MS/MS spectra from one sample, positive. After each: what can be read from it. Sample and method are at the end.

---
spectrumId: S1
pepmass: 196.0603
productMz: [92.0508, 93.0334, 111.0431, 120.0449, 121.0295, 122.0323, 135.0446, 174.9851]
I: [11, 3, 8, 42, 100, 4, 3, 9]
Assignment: Likely formula C9H9NO4 ([M+H]+, ion C9H10NO4+). This scan alone may not settle the call. It comes off at 0.7 min.
Annotated peaks: m/z 111.0431 C6H7O2+ loss of C3H3NO2; m/z 120.0449 C7H6NO+ loss of C2H4O3; m/z 121.0295 C7H5O2+ loss of C2H5NO2
Structure candidates for C9H9NO4 [M+H]+, most likely first: 4-Hydroxyhippuric acid, O=C(O)CNC(=O)c1ccc(O)cc1, p=9%; salamidacetic acid, NC(=O)c1ccccc1OCC(=O)O, p=8%; m-Hydroxyhippuric acid, O=C(O)CNC(=O)c1cccc(O)c1, p=5%; something else, p=78%

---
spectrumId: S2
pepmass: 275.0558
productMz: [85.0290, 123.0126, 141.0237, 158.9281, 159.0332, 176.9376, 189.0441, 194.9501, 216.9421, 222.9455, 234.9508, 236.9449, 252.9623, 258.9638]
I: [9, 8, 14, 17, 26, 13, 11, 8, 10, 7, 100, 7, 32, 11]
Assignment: Likely inorganic or metal-containing ion. It comes off at 1.0 min.

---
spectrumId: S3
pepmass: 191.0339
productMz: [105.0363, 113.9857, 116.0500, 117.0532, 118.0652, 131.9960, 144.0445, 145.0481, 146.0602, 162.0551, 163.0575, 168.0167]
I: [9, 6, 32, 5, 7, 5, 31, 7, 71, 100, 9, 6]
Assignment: The ion is C10H7O4+. This ion alone may not settle the call. Much of the strong signal is not assigned to this ion. It comes off at 1.5 min.

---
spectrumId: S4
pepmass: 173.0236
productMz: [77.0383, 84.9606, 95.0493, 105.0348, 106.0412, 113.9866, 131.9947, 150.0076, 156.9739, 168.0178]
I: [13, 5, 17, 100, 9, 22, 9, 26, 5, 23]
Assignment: Ion formula probably C10H5O3+. This ion alone may not settle the call. It comes off at 1.6 min.

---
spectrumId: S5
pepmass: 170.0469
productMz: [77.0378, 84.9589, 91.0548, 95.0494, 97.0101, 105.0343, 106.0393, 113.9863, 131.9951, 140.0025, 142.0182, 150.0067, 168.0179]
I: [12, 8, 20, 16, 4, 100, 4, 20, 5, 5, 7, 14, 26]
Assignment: Fragments with one fitting formula: 95.0494 C6H7O+, 91.0548 C7H7+, 77.0378 C6H5+. No confident formula. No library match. It comes off at 1.7 min.

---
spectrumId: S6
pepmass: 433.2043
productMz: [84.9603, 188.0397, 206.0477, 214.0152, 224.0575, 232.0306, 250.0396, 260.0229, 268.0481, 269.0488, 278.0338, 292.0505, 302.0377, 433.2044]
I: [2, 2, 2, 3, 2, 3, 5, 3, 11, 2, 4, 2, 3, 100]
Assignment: Ion formula probably C18H34NaO10+. This ion alone may not settle the call. It comes off at 2.8 min.

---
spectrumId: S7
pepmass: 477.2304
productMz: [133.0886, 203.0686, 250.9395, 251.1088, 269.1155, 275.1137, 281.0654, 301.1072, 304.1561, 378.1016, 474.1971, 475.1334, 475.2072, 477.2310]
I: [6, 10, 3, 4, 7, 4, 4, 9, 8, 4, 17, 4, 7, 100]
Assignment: Ion formula probably C20H38NaO11+. This ion alone may not settle the call. It comes off at 3.0 min.

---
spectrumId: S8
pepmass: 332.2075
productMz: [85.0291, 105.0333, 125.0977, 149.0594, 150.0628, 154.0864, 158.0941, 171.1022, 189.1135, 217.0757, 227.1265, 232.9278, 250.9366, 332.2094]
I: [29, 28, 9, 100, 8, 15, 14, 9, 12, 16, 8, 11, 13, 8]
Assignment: Tentatively the lipid CAR 9:1;O2 (C16H29NO6, [M+H]+). This scan alone may not settle the call. It comes off at 3.1 min.
Annotated peaks: m/z 85.0291 C4H5O2+; m/z 105.0333 C7H5O+; m/z 149.0594 C9H9O2+ loss of C7H21NO4; m/z 154.0864 C8H12NO2+ loss of C8H18O4; m/z 171.1022 C9H15O3+ loss of C7H15NO3; m/z 332.2094 C16H30NO6+ precursor

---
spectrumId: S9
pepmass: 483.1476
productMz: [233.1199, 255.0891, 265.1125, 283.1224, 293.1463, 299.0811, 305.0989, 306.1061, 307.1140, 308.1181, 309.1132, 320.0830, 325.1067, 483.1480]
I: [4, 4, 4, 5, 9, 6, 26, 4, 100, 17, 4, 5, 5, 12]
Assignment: Ion formula probably C20H28NaO12+. It comes off at 3.5 min.
Annotated peaks: m/z 305.0989 C14H18NaO6+ loss of C6H10O6; m/z 307.1140 C14H20NaO6+ loss of C6H8O6; m/z 309.1132 C19H17O4+ loss of CH11NaO8; m/z 483.1480 C20H28NaO12+ precursor

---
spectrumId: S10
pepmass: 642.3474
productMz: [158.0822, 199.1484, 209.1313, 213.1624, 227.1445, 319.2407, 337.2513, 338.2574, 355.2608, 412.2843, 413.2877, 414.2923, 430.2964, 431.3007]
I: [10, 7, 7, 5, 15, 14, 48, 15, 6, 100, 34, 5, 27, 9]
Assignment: Tentatively CC(CCC(=O)NCC(=O)O)C1CCC2C3C(O)CC4CC(OC5OC(C(=O)O)C(O)C(O)C5O)CCC4(C)C3CC(O)C12C or a related isomer (C32H51NO12, [M+H]+). Class: Steroids and steroid derivatives. It comes off at 3.8 min.
Annotated peaks: m/z 158.0822 C7H12NO3+; m/z 199.1484 C15H19+; m/z 227.1445 C16H19O+; m/z 319.2407 C24H31+; m/z 337.2513 C24H33O+; m/z 412.2843 C26H38NO3+; m/z 430.2964 C26H40NO4+
Structure candidates for C32H51NO12 [M+H]+, most likely first: CC(CCC(=O)NCC(=O)O)C1CCC2C3C(O)CC4CC(OC5OC(C(=O)O)C(O)C(O)C5O)CCC4(C)C3CC(O)C12C, p=18%; CC(CCC(=O)NCC(=O)O)C1CCC2C3CCC4CC(OC5OC(C(=O)O)C(O)C(O)C5O)CC(O)C4(C)C3CC(O)C12C, p=4%; CC(CCC(=O)NCC(=O)O)C1CCC2C3C(O)CC4CC(O)CCC4(C)C3CC(OC3OC(C(=O)O)C(O)C(O)C3O)C12C (in silico), p=3%; something else, p=75%

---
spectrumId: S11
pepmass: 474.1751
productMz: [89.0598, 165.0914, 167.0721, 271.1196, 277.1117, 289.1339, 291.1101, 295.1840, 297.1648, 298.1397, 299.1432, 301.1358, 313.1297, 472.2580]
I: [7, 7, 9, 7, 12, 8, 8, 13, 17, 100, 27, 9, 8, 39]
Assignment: Ion formula probably C22H29NNaO9+. This ion alone may not settle the call. It comes off at 3.8 min.

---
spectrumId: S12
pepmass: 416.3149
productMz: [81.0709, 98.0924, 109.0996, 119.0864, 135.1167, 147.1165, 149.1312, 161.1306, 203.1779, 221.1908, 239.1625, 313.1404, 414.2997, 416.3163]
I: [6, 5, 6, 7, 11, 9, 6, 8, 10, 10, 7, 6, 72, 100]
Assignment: Ion formula probably C26H42NO3+. It comes off at 4.0 min.

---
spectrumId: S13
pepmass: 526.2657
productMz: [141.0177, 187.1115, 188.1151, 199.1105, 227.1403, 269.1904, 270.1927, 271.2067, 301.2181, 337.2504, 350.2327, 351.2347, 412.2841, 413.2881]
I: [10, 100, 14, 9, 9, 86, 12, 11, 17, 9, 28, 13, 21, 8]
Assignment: Losses from the precursor: C6H8O6 to 350.2327. No confident formula. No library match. It comes off at 4.2 min.

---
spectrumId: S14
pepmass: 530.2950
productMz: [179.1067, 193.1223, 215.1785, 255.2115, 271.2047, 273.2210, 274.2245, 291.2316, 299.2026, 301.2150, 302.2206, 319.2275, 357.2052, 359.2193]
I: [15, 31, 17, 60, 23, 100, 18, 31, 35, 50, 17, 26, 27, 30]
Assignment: Likely formula C26H40O10 ([M+NH4]+, ion C26H44NO10+). This scan alone may not settle the call. It comes off at 4.4 min.
Annotated peaks: m/z 179.1067 C11H15O2+; m/z 193.1223 C12H17O2+; m/z 215.1785 C16H23+; m/z 255.2115 C19H27+; m/z 271.2047 C19H27O+; m/z 273.2210 C19H29O+; m/z 291.2316 C19H31O2+; m/z 301.2150 C20H29O2+; m/z 319.2275 C20H31O3+

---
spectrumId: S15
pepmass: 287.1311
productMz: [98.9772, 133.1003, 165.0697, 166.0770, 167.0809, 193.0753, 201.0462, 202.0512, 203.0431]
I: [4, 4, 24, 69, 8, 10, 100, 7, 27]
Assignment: [M+H]+ of C17H19ClN2, probably 1-[(4-Chlorophenyl)phenylmethyl]piperazine, Clc1ccc(C(c2ccccc2)N2CCNCC2)cc1. Class: Benzene and substituted derivatives. It comes off at 4.5 min.
Annotated peaks: m/z 165.0697 C13H9+ loss of C4H11ClN2; m/z 166.0770 C13H10+•; m/z 201.0462 C13H10Cl+ from *C(c1ccccc1)c1ccc(Cl)cc1
Structure candidates for C17H19ClN2 [M+H]+, most likely first: 1-[(4-Chlorophenyl)phenylmethyl]piperazine, Clc1ccc(C(c2ccccc2)N2CCNCC2)cc1, p=86%; something else, p=14%

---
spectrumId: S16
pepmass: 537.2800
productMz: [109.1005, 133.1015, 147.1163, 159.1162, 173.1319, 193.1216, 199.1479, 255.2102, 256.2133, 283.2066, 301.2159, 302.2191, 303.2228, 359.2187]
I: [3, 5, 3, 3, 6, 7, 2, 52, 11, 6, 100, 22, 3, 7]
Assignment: Fragments with one fitting formula: 173.1319 C13H17+. Tentative formulas, best first: C27H41N2O9+ (94% of fragment height). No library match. It comes off at 4.6 min.

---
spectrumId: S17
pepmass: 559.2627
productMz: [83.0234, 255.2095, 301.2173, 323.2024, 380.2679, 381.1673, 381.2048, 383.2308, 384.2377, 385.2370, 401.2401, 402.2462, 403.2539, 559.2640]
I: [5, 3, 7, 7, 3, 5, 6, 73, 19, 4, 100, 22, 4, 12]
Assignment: Losses from the precursor: C6H8O6 to 383.2308. Fragments with one fitting formula: 83.0234 C3H3N2O+. No confident formula. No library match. It comes off at 4.6 min.

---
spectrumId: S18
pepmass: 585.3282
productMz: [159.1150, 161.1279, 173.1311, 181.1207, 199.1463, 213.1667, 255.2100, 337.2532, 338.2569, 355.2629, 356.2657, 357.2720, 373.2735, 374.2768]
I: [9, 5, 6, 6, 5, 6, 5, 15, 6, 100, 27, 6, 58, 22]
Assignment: Likely formula C30H48O11 ([M+H]+, ion C30H49O11+). Class: Steroids and steroid derivatives. This scan alone may not settle the call. It comes off at 4.6 min.
Annotated peaks: m/z 255.2100 C19H27+; m/z 355.2629 C24H35O2+; m/z 373.2735 C24H37O3+
Structure candidates for C30H48O11 [M+H]+, most likely first: Cholic acid glucuronide, CC(CCC(=O)O)C1CCC2C3C(O)CC4CC(OC5OC(C(=O)O)C(O)C(O)C5O)CCC4(C)C3CC(O)C12C, p=19%; hyocholate 6-O-(beta-glucuronate), CC(CCC(=O)O)C1CCC2C3C(O)C(OC4OC(C(=O)O)C(O)C(O)C4O)C4CC(O)CCC4(C)C3CCC12C, p=14%; CC(CCC(=O)O)C1CCC2C3C(OC4OC(C(=O)O)C(O)C(O)C4O)C(O)C4CC(O)CCC4(C)C3CCC12C, p=6%; something else, p=61%

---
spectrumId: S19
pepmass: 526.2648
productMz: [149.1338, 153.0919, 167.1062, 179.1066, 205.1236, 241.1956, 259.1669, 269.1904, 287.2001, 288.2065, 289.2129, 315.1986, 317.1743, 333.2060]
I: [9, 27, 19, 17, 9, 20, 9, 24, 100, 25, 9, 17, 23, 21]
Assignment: Likely formula C26H36O10 ([M+NH4]+, ion C26H40NO10+). It comes off at 4.8 min.
Annotated peaks: m/z 153.0919 C9H13O2+; m/z 167.1062 C10H15O2+; m/z 179.1066 C11H15O2+; m/z 241.1956 C18H25+; m/z 269.1904 C19H25O+; m/z 287.2001 C19H27O2+; m/z 315.1986 C23H25N+•; m/z 317.1743 C19H25O4+; m/z 333.2060 C20H29O4+ loss of C6H11NO6

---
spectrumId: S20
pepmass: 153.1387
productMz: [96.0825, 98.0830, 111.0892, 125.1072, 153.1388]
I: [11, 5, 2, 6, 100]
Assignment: The ion is C9H17N2+. This scan alone may not settle the call. It comes off at 12.1 min.

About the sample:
Source: Homo sapiens
MS platform: impact
Material: Urine
Method: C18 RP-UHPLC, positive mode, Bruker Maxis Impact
Clinical group: non-type 1 diabetes
Title: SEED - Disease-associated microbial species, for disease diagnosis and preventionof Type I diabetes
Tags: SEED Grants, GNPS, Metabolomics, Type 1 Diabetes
